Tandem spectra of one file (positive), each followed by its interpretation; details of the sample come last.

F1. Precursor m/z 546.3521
104.108|4 (C5H14NO+)
146.981|3 (C2H5NaO4P+)
341.305|5 (C21H41O3+)
369.289|9
413.267|2
471.255|13
487.280|34 (C23H45NaO7P+ (loss of C3H9N))
546.354|100 (precursor)
Interpretation: Likely the lipid LPC 18:0 (C26H54NO7P, [M+Na]+). It comes off at 192 s.

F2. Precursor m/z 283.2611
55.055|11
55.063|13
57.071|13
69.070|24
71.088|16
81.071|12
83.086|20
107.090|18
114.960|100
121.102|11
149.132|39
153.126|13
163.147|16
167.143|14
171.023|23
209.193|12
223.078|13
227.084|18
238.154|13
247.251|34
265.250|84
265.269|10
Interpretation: Tentative composition C18H35O2+. This scan alone may not settle the call. It comes off at 187 s.

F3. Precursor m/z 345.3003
57.070|9 (C4H9+)
71.086|6 (C5H11+)
81.070|5 (C6H9+)
85.102|6 (C6H13+)
109.100|5 (C8H13+)
253.251|27 (C17H33O+ (loss of C3H8O3))
271.263|9 (C17H35O2+ (loss of C3H6O2))
327.290|100 (C20H39O3+ (loss of H2O))
328.078|4
341.235|62
345.299|23 (precursor)
Interpretation: Tentatively the lipid MG 17:0 (C20H40O4, [M+H]+). It comes off at 190 s.

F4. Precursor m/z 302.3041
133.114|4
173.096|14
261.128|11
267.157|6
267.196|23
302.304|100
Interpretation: Tentative composition C18H40NO2+. This scan alone may not settle the call. It comes off at 192 s.

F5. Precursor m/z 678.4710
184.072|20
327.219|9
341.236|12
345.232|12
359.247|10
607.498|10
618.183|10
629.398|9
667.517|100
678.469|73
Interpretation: Tentative composition C35H69NO9P+. This scan alone may not settle the call. It comes off at 191 s.

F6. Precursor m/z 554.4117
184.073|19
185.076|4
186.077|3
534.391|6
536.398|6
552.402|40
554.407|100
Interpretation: Tentative composition C28H59NO7P+. What was isolated is the M+2 isotope of that ion. It comes off at 201 s.

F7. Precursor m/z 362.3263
57.072|5
71.087|4
253.252|25 (C17H33O+)
271.263|5 (C17H35O2+ (loss of C3H9NO2))
327.289|100 (C20H39O3+ (loss of H2O + NH3))
345.299|50 (C20H41O4+ (loss of NH3))
351.308|21
362.325|6 (precursor)
Interpretation: Likely the lipid MG 17:0 (C20H40O4, [M+NH4]+). It comes off at 190 s.

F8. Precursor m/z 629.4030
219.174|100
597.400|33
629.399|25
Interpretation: Ion C35H58NaO8+, likely [M+Na]+ of C35H58O8; structure open. Class: Prenol lipids. Another ion of the same compound would help confirm this. It comes off at 191 s.

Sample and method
Source: Mus musculus
Study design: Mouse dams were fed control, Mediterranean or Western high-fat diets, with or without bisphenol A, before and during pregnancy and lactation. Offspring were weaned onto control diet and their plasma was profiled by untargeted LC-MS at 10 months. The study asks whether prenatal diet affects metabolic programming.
Sample metadata: time: 10 months; treatment: maternal control diet plus BPA; material: plasma
Project: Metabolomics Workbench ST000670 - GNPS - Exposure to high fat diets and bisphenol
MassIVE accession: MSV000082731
